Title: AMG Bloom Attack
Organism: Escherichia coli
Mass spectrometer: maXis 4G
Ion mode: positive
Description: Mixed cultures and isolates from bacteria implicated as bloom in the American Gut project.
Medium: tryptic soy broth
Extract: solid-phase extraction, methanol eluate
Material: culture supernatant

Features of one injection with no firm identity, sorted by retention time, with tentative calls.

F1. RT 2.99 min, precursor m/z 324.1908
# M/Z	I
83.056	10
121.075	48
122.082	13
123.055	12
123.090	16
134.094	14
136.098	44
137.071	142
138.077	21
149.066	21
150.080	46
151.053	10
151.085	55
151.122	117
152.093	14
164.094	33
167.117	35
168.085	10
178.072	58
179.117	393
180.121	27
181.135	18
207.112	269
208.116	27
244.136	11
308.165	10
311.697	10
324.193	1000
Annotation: C16H26N3O4+; most likely C16H25N3O4 as [M+H]+. No structure assigned. Class: Carboxylic acids and derivatives.
Peak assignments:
  121.075 = C7H9N2+
  123.090 = C7H11N2+
  137.071 = C7H9N2O+
  151.085 = C8H11N2O+
  151.122 = C9H15N2+
  167.117 = C9H15N2O+
  179.117 = C10H15N2O+
  207.112 = C11H15N2O2+
  324.193 = C16H26N3O4+ (precursor)

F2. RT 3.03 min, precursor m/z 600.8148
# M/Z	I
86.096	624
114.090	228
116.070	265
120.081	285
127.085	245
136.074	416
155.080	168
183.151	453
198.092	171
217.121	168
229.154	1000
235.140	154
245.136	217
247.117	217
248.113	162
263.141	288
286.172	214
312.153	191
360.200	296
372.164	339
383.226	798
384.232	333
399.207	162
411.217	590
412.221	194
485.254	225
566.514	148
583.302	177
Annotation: Fragments with one fitting formula: 116.070 C5H10NO2+, 86.096 C5H12N+. Possible markers: 86.096 (leucine or isoleucine immonium).

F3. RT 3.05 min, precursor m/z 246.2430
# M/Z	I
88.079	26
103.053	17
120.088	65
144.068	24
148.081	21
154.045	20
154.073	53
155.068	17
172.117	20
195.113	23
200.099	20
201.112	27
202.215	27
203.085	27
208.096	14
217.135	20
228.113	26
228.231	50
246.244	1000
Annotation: Tentative composition C14H32NO2+.

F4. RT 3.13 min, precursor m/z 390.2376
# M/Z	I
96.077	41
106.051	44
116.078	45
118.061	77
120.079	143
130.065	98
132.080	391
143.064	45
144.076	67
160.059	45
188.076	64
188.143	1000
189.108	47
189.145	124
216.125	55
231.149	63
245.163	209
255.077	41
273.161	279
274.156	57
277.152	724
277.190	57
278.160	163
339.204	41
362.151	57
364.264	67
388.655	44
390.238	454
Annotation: Tentative composition C21H32N3O4+.
Peak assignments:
  106.051 = C3H8NO3+
  118.061 = C3H8N3O2+
  120.079 = C8H10N+
  130.065 = C9H8N+
  132.080 = C9H10N+
  144.076 = C5H10N3O2+
  160.059 = C6H10NO4+
  188.143 = C13H18N+
  231.149 = C14H19N2O+
  245.163 = C15H21N2O+
  273.161 = C16H21N2O2+
  277.152 = C15H21N2O3+
  277.190 = C16H25N2O2+
  390.238 = C21H32N3O4+ (precursor)

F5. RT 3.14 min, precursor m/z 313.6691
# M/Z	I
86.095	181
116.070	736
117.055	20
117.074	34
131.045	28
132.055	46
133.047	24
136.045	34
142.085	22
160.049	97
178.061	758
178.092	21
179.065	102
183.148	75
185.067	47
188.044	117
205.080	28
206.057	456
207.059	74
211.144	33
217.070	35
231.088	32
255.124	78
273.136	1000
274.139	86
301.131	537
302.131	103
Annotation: Fragments with one fitting formula: 86.095 C5H12N+. Possible markers: 86.095 (leucine or isoleucine immonium).

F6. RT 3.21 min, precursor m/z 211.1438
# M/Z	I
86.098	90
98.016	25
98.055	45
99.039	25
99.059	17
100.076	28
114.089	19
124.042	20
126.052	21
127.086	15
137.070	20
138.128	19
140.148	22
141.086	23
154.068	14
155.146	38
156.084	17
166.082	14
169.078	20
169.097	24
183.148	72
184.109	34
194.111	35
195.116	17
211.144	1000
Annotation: Ion formula C11H19N2O2+; adduct and structure open. This scan alone may not settle the call.

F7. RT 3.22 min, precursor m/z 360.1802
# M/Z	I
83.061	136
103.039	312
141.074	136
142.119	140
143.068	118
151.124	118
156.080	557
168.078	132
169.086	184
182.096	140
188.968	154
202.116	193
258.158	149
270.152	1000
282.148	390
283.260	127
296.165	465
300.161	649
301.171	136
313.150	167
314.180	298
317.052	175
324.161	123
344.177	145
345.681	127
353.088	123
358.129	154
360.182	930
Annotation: Tentative composition C20H26NO5+. This scan alone may not settle the call.

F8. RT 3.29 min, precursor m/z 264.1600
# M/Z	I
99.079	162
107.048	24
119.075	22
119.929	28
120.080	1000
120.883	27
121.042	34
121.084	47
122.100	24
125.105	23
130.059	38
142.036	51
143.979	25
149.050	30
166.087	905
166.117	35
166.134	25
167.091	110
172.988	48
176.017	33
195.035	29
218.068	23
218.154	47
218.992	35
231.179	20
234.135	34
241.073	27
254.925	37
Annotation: Tentatively Phe-C6:0, CCCCCC(=O)NC(Cc1ccccc1)C(=O)O or a related isomer (C15H21NO3, [M+H]+). Class: Carboxylic acids and derivatives. This scan alone may not settle the call.
Peak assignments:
  99.079 = C6H11O+
  120.080 = C8H10N+
  166.087 = C9H12NO2+
  218.154 = C14H20NO+
Chance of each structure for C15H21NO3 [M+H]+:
  Phe-C6:0, CCCCCC(=O)NC(Cc1ccccc1)C(=O)O, p=39%
  2-(4-methylpentanoylamino)-3-phenylpropanoic acid, CC(C)CCC(=O)NC(Cc1ccccc1)C(=O)O, p=15%
  none of these, p=46%

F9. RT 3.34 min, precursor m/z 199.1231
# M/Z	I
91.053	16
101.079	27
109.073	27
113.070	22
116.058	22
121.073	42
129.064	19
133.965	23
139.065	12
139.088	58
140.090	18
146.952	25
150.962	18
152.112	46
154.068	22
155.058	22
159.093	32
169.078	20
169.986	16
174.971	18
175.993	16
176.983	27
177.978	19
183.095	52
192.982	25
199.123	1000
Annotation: Ion formula C13H15N2+; adduct and structure open. This scan alone may not settle the call.

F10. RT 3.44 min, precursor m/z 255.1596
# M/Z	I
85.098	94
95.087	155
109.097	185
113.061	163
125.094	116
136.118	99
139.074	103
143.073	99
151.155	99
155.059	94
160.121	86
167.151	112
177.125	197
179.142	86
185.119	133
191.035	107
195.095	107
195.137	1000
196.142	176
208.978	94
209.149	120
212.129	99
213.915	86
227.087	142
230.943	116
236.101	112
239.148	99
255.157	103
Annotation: Tentative composition C14H23O4+.

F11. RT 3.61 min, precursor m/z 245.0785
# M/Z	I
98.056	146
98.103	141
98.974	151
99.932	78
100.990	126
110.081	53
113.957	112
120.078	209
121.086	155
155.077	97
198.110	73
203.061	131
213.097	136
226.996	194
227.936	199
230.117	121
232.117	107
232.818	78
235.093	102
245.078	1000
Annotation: Ion formula C12H14NaO4+; adduct and structure open. This ion alone may not settle the call.

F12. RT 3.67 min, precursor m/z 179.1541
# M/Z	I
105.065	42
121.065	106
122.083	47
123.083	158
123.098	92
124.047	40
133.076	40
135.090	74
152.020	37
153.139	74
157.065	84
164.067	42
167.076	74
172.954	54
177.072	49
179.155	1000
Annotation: Ion formula C11H19N2+; adduct and structure open. This scan alone may not settle the call.

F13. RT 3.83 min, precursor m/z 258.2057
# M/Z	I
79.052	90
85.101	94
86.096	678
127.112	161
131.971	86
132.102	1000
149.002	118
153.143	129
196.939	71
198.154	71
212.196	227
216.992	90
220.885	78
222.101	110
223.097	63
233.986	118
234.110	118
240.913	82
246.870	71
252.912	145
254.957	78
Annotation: Tentatively Leu-C8:0, CCCCCCCC(=O)NC(CC(C)C)C(=O)O or a related isomer (C14H27NO3, [M+H]+). Class: Carboxylic acids and derivatives. This scan alone may not settle the call.
Peak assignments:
  85.101 = C6H13+
  86.096 = C5H12N+
  127.112 = C8H15O+
  132.102 = C6H14NO2+
Chance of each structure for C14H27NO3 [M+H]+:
  Leu-C8:0, CCCCCCCC(=O)NC(CC(C)C)C(=O)O, p=17%
  2-(octanoylamino)hexanoic acid, CCCCCCCC(=O)NC(CCCC)C(=O)O, p=7%
  2-(6-methylheptanoylamino)hexanoic acid, CCCCC(NC(=O)CCCCC(C)C)C(=O)O, p=3%
  none of these, p=73%

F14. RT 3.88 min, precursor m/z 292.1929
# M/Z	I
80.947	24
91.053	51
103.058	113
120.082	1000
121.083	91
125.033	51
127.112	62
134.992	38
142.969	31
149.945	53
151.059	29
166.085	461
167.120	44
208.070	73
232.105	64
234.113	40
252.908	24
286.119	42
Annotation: C17H26NO3+; most likely C17H25NO3 as [M+H]+. No structure assigned. This scan alone may not settle the call.
Peak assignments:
  91.053 = C7H7+
  120.082 = C8H10N+
  127.112 = C8H15O+
  166.085 = C9H12NO2+
Chance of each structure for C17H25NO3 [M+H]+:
  Phe-C8:0, CCCCCCCC(=O)NC(Cc1ccccc1)C(=O)O, p=19%
  CC(C)CCCCC(=O)NC(Cc1ccccc1)C(=O)O (in silico), p=3%
  none of these, p=78%

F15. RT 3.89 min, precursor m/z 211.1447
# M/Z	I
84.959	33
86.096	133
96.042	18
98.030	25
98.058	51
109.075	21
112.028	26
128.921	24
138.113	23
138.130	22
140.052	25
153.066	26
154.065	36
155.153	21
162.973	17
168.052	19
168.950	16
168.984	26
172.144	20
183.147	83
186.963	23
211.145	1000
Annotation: Tentative composition C11H19N2O2+.

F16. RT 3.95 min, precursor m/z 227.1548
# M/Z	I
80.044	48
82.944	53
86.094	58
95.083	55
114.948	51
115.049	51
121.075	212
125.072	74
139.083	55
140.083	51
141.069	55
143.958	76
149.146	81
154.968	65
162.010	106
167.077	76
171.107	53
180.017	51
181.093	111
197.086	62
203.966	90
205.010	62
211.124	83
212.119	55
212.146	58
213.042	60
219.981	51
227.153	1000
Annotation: Tentative composition C15H19N2+.

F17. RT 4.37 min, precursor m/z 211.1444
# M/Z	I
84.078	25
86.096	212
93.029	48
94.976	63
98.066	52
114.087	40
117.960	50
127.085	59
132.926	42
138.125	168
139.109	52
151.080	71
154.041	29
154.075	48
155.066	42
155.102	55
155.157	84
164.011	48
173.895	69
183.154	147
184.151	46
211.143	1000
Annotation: Tentatively Cyclo(proline-leucine), CC(C)CC1NC(=O)C2CCCN2C1=O or a related isomer (C11H18N2O2, [M+H]+).

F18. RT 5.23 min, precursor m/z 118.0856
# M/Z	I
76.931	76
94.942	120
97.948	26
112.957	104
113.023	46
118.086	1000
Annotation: Tentative composition C5H12NO2+.

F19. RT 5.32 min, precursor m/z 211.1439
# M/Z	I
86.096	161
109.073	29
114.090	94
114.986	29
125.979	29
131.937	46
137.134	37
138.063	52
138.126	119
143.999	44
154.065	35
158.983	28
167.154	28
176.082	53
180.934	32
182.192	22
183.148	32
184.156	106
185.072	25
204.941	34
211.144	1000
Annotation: Tentatively Cyclo(proline-leucine), CC(C)CC1NC(=O)C2CCCN2C1=O or a related isomer (C11H18N2O2, [M+H]+).
